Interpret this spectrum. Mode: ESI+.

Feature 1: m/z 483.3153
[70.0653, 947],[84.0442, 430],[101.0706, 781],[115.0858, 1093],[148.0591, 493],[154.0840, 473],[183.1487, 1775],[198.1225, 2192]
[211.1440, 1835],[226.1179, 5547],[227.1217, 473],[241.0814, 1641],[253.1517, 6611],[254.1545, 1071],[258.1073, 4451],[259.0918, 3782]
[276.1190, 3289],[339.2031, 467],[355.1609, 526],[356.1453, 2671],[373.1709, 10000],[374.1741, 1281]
Ion formula probably C22H44N4NaO6+. This ion alone may not settle the call. Observed at 1.2 min.

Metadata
Source given for the study: food metagenome
Mass spectrometer: maXis
Sample: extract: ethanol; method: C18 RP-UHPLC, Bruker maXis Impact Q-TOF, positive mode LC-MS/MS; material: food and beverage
Study: Global Foodomics dataset 3500
Repository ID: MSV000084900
